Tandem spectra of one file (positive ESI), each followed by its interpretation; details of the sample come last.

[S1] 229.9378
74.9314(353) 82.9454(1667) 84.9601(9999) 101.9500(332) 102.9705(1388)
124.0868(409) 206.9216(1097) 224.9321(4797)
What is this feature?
Reads as inorganic or metal-containing ion. (p = 0.80). RT 0.3 min.

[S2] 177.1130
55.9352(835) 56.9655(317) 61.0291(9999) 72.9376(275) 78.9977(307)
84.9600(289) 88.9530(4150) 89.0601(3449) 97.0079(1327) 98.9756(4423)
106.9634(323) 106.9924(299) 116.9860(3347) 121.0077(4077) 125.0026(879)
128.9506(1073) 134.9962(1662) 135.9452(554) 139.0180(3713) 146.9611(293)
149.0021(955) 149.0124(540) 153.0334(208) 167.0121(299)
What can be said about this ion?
Ion C8H17O4+, likely [M+H]+ of C8H16O4; structure open. Much of the strong signal is not assigned to this ion. RT 0.8 min.

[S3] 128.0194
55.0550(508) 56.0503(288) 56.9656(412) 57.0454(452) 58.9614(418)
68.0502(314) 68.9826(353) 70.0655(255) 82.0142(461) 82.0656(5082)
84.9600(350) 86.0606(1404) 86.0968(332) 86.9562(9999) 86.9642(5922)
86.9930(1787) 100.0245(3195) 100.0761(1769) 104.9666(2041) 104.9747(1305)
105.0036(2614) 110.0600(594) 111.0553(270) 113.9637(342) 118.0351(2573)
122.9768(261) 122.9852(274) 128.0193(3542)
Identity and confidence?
Reads as inorganic or metal-containing ion. (p = 0.80). RT 0.4 min.

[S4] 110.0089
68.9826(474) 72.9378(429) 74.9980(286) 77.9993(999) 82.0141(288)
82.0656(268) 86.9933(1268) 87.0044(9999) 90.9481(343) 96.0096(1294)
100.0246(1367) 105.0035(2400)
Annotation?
Probably not a sample metabolite as such: magnesium adduct ion, MgC3H4NO2+. (p = 0.94). RT 0.4 min.

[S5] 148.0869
54.0345(446)[C3H4N+ (C5H6N2 lost)] 66.0344(217) 67.0297(9999)[C3H3N2+ (C5H7N lost)] 68.0500(666)[C4H6N+ (C4H4N2 lost)] 79.0295(546)[C4H3N2+ (C4H7N lost)]
80.0498(403)[C5H6N+ (C3H4N2 lost)] 81.0452(1431)[C4H5N2+ (C4H5N lost)] 95.0607(484)[C5H7N2+ (C3H3N lost)] 106.0402(937)[C5H4N3+ (C3H6 lost)] 107.0608(1294)[C6H7N2+ (C2H3N lost)]
108.0561(1741)[C5H6N3+ (C3H4 lost)] 108.0685(2108)[C6H8N2+•] 109.0635(386) 122.0714(5117)[C6H8N3+ (C2H2 lost)] 132.0554(553)[C7H6N3+ (CH4 lost)]
140.0816(1488)
What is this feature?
Best ion formula, uncertain: C8H10N3+. (p = 0.61). RT 10.5 min.

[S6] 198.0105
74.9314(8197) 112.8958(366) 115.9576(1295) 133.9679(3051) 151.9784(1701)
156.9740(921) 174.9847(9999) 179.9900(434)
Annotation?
Reads as inorganic or metal-containing ion. (p = 0.80). RT 0.3 min.

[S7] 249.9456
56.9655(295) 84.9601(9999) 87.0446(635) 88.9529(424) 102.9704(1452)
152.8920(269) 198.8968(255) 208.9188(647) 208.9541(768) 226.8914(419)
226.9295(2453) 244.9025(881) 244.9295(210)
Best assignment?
Reads as inorganic or metal-containing ion. (p = 0.80). RT 0.3 min.

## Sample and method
Instrument: Q Exactive Plus
Run details: setting: city: Harrah; state: OK; method: C18 reverse phase, positive mode, Q Exactive Plus; material: backyard soil; extract: methanol/dichloromethane/ethyl acetate/acetonitrile 1:1:1:1
Dataset: Universtiy of Oklahoma USA soils 2019
